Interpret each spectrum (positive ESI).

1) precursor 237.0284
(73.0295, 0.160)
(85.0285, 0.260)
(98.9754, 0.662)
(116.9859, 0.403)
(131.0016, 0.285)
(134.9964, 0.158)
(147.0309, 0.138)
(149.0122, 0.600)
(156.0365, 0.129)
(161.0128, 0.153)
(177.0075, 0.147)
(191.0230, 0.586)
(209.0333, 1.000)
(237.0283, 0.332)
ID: Reads as calcium adduct ion (CaC6H13O7+). RT = 0.3 min

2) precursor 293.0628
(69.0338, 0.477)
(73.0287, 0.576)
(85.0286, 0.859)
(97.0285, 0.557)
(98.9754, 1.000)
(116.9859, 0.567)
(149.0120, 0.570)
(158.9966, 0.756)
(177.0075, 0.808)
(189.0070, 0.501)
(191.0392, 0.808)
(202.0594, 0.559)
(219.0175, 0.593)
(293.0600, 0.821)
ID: Reads as metal adduct ion. RT = 0.3 min

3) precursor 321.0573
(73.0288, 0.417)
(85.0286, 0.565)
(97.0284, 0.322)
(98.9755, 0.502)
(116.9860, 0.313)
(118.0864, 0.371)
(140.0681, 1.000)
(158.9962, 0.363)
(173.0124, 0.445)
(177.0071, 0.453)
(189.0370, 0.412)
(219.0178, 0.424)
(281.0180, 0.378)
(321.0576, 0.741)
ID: Small ions: 118.0864 C5H12NO2+, 85.0286 C4H5O2+, 73.0288 C3H5O2+. RT = 0.3 min

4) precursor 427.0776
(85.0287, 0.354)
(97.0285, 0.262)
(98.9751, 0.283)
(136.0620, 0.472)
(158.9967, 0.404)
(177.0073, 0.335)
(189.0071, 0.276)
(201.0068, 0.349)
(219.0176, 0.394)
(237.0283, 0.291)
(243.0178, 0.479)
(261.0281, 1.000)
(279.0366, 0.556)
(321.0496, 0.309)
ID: Reads as metal adduct ion. RT = 0.3 min

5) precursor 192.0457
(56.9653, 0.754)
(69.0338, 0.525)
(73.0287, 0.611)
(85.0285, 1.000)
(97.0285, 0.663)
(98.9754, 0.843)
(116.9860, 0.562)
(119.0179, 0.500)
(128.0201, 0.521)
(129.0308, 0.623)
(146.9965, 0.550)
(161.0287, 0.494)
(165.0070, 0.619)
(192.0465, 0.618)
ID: Small ions: 85.0285 C4H5O2+, 73.0287 C3H5O2+. RT = 0.3 min

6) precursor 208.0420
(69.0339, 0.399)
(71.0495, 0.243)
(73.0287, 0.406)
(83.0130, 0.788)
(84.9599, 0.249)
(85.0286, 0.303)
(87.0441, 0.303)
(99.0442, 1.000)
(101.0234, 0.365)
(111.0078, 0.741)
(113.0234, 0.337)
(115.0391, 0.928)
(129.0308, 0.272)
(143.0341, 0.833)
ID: Small ions: 83.0130 C4H3O2+. RT = 0.3 min

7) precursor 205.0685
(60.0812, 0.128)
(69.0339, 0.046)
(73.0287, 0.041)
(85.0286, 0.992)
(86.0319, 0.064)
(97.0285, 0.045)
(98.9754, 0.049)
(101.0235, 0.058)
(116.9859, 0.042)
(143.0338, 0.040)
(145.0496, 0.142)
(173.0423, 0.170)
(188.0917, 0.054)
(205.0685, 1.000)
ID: Likely Mannitol, OCC(O)C(O)C(O)C(O)CO or a close isomer (C6H14O6, [M+Na]+). A better scan would help confirm this. RT = 0.3 min.
Structure candidates for C6H14O6 [M+Na]+, most likely first: Mannitol, OCC(O)C(O)C(O)C(O)CO 83% | none of these 17%
Peaks: 205.0685 = C6H14NaO6+ precursor | 173.0423 = C5H10NaO5+ loss of CH4O | 145.0496 = C6H9O4+ loss of H5NaO2 | 101.0235 = C4H5O3+ | 97.0285 = C5H5O2+ | 85.0286 = C4H5O2+ | 73.0287 = C3H5O2+ | 69.0339 = C4H5O+

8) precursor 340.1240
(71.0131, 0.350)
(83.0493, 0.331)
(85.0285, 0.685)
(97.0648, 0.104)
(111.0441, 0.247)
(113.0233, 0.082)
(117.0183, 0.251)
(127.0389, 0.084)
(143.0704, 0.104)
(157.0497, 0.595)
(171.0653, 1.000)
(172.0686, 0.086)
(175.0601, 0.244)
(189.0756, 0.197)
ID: Likely formula C12H18O10 ([M+NH4]+, ion C12H22NO10+). RT = 0.3 min.
Structure candidates for C12H18O10 [M+NH4]+, most likely first: Lepidimoic acid, CC1OC(O)C(OC2OC(C(=O)O)=CC(O)C2O)C(O)C1O 17% | CC(O)C(O)C(O)C(C=O)OC1OC(C(=O)O)=CC(O)C1O 3% | none of these 80%
Peaks: 189.0756 = C8H13O5+ | 175.0601 = C7H11O5+ | 171.0653 = C8H11O4+ | 157.0497 = C7H9O4+ | 143.0704 = C7H11O3+ | 127.0389 = C6H7O3+ | 117.0183 = C4H5O4+ | 113.0233 = C5H5O3+ | 111.0441 = C6H7O2+ | 97.0648 = C6H9O+ | 85.0285 = C4H5O2+ | 83.0493 = C5H7O+ | 71.0131 = C3H3O2+

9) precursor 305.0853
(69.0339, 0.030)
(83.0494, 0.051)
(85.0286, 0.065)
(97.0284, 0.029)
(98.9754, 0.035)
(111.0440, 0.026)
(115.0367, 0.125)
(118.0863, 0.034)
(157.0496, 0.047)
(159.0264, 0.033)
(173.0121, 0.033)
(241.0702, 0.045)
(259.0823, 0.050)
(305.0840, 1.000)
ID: Best ion formula, uncertain: C10H18NaO9+. RT = 0.3 min.
Peaks: 305.0840 = C10H18NaO9+ precursor | 159.0264 = C4H8NaO5+ | 157.0496 = C7H9O4+ | 115.0367 = C3H8NaO3+ | 111.0440 = C6H7O2+ | 97.0284 = C5H5O2+ | 85.0286 = C4H5O2+ | 83.0494 = C5H7O+ | 69.0339 = C4H5O+

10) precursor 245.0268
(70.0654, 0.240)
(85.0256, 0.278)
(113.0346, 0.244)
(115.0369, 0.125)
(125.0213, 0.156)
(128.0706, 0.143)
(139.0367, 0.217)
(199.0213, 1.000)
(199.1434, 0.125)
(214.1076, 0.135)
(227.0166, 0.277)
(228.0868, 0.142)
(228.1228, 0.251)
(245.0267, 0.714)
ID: Precursor loses H2O to 227.0166, CH2O2 to 199.0213. RT = 0.3 min

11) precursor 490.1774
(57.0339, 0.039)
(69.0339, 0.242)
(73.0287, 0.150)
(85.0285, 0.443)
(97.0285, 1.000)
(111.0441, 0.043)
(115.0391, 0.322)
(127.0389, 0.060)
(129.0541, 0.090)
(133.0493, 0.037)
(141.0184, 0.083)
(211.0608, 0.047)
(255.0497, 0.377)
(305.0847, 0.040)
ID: [M+NH4]+ of C17H28O15; a weak lead is CC1OC(OC2C(OC3C(O)OC(C(=O)O)C(O)C3O)OCC(O)C2O)C(O)C(O)C1O or something close to it. Likely class: Organooxygen compounds. RT = 0.4 min.
Structure candidates for C17H28O15 [M+NH4]+, most likely first: CC1OC(OC2C(OC3C(C(=O)O)OC(O)C(O)C3O)OCC(O)C2O)C(O)C(O)C1O 7% | CC1OC(OC2C(OC3C(O)OC(C(=O)O)C(O)C3O)OCC(O)C2O)C(O)C(O)C1O 7% | CC1OC(OC2C(OC3C(O)C(O)OC(C(=O)O)C3O)OCC(O)C2O)C(O)C(O)C1O 6% | none of these 80%
Peaks: 255.0497 = C11H11O7+ | 211.0608 = C10H11O5+ | 141.0184 = C6H5O4+ | 129.0541 = C6H9O3+ | 127.0389 = C6H7O3+ | 115.0391 = C5H7O3+ | 111.0441 = C6H7O2+ | 97.0285 = C5H5O2+ | 85.0285 = C4H5O2+ | 73.0287 = C3H5O2+ | 69.0339 = C4H5O+

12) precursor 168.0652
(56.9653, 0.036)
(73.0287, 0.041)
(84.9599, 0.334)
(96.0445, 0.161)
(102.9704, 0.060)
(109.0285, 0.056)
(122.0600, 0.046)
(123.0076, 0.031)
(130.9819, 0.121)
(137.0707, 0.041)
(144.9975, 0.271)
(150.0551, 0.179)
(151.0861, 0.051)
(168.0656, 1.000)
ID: Composition C8H10NO3+; not identified further. A better scan would help confirm this. RT = 0.4 min

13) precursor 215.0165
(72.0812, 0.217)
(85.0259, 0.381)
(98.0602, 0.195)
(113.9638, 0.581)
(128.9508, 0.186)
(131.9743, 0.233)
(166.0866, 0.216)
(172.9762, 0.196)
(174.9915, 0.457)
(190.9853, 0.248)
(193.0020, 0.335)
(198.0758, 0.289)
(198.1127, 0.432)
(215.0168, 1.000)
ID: Not annotated. RT = 0.4 min

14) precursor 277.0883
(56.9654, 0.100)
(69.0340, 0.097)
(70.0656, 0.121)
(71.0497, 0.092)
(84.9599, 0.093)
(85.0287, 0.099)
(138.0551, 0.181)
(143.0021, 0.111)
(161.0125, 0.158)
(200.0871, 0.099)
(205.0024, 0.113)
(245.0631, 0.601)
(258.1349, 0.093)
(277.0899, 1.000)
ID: Precursor loses CH4O to 245.0631. Small ions: 85.0287 C4H5O2+, 71.0497 C4H7O+, 70.0656 C4H8N+, 69.0340 C4H5O+. RT = 0.4 min

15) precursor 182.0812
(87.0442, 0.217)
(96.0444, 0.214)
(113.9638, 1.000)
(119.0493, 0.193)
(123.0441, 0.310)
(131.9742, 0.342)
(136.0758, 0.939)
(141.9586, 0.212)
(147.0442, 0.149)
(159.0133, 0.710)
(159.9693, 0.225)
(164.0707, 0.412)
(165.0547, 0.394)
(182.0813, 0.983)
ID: Composition C9H12NO3+; not identified further. RT = 0.4 min

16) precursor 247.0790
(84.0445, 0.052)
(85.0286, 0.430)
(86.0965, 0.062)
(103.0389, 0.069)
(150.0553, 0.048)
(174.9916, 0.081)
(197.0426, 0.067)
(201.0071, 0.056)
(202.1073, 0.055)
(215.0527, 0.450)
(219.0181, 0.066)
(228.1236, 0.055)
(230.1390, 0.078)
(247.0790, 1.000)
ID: Precursor loses CH4O to 215.0527. Small ions: 103.0389 C4H7O3+, 85.0286 C4H5O2+, 84.0445 C4H6NO+. RT = 0.4 min

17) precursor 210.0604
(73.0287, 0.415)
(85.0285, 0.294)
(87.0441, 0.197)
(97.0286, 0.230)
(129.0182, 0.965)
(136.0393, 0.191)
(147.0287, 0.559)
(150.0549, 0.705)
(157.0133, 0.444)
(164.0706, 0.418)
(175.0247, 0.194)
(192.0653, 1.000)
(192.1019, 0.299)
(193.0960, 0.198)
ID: Likely formula C6H8O7 ([M+NH4]+, ion C6H12NO7+). RT = 0.4 min

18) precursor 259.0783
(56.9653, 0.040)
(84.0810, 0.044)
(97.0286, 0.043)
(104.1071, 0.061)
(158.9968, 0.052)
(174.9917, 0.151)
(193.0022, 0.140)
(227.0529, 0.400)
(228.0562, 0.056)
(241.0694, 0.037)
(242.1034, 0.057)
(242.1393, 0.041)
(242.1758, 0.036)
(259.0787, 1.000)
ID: Precursor loses CH4O to 227.0529. RT = 0.4 min

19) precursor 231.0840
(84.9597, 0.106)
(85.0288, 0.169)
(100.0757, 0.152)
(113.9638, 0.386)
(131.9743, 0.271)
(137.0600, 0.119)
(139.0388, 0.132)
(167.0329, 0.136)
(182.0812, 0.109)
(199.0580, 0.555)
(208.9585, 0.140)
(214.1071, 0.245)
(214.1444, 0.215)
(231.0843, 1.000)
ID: Precursor loses CH4O to 199.0580. RT = 0.4 min

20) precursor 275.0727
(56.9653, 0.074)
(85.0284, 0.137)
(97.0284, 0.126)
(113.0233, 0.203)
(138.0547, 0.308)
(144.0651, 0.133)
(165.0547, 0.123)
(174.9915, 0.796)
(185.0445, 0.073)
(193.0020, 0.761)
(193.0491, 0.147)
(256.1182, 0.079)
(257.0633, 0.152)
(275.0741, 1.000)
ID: Precursor loses H2O to 257.0633. Small ions: 144.0651 C6H10NO3+, 113.0233 C5H5O3+, 85.0284 C4H5O2+. RT = 0.4 min

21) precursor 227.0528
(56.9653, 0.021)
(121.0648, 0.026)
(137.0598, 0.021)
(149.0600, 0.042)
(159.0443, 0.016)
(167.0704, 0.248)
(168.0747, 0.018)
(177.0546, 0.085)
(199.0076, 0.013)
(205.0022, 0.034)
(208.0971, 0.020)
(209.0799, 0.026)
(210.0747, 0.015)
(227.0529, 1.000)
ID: Composition C8H12NaO6+; not identified further. This ion alone may not settle the call. RT = 0.4 min

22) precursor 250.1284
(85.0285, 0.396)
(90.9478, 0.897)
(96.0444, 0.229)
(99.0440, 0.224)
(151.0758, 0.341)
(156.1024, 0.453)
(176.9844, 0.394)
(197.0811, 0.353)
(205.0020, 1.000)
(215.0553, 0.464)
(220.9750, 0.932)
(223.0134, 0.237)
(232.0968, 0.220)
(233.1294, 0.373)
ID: Composition C10H20NO6+; not identified further. A better scan would help confirm this. RT = 0.4 min

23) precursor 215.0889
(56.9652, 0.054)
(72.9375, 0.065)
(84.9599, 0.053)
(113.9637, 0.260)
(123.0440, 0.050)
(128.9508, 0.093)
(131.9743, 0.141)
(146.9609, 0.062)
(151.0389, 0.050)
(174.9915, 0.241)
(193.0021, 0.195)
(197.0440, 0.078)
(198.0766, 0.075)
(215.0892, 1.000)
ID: Unassigned. RT = 0.4 min

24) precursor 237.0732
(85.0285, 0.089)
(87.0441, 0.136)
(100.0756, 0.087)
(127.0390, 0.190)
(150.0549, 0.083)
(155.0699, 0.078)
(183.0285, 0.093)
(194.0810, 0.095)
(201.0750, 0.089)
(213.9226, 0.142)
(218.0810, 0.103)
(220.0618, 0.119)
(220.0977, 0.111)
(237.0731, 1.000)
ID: Best ion formula, uncertain: C10H14NaO5+. RT = 0.4 min.
Peaks: 237.0731 = C10H14NaO5+ precursor | 201.0750 = C9H13O5+ loss of CHNa | 155.0699 = C8H11O3+ loss of C2H3NaO2 | 127.0390 = C6H7O3+ | 87.0441 = C4H7O2+ | 85.0285 = C4H5O2+

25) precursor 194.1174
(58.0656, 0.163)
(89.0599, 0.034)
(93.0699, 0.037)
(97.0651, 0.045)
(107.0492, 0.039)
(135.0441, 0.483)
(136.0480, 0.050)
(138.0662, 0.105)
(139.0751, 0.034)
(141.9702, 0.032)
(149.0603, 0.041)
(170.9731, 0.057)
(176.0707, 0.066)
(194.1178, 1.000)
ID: Likely formula C11H15NO2 ([M+H]+, ion C11H16NO2+). RT = 0.4 min.
Peaks: 194.1178 = C11H16NO2+ precursor | 149.0603 = C9H9O2+ loss of C2H7N | 139.0751 = C8H11O2+ loss of C3H5N | 135.0441 = C8H7O2+ loss of C3H9N | 107.0492 = C7H7O+ loss of C4H9NO | 97.0651 = C6H9O+ loss of C5H7NO | 93.0699 = C7H9+ | 58.0656 = C3H8N+

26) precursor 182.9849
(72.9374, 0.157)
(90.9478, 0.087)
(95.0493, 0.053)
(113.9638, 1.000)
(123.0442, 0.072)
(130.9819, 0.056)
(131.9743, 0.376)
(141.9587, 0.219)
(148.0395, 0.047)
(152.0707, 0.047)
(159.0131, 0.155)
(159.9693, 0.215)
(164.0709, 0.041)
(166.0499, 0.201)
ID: Reads as inorganic or metal-containing ion. RT = 0.4 min

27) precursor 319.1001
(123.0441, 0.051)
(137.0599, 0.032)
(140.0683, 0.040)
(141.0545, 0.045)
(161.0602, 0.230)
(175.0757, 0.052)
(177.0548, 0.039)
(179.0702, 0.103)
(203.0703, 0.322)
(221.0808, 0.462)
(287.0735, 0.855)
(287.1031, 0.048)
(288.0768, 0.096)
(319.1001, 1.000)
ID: Likely formula C11H20O9 ([M+Na]+, ion C11H20NaO9+). This ion alone may not settle the call. RT = 0.4 min.
Peaks: 319.1001 = C11H20NaO9+ precursor | 287.0735 = C10H16NaO8+ loss of CH4O | 179.0702 = C10H11O3+ | 177.0548 = C10H9O3+ | 175.0757 = C11H11O2+ | 161.0602 = C10H9O2+ | 141.0545 = C7H9O3+ | 123.0441 = C7H7O2+

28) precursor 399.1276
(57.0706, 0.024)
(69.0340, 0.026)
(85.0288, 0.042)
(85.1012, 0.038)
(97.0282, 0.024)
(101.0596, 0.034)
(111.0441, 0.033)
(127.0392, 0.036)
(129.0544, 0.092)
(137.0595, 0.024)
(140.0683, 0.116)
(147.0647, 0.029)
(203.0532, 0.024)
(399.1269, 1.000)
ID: Small ions: 85.1012 C6H13+, 85.0288 C4H5O2+, 69.0340 C4H5O+, 57.0706 C4H9+. RT = 0.4 min

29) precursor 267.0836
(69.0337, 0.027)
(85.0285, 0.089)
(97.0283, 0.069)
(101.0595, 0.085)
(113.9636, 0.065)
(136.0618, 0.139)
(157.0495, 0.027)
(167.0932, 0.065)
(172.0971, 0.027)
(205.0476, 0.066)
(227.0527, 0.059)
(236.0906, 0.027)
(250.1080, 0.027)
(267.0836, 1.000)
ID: Small ions: 85.0285 C4H5O2+. RT = 0.4 min

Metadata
Source: Mus musculus
MS platform: Q Exactive
Study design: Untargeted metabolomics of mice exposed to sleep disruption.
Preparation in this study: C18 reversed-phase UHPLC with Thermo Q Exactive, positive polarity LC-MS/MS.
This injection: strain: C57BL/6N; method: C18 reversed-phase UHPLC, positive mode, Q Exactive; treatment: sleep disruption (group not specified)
Data set: ONR MouseStudy
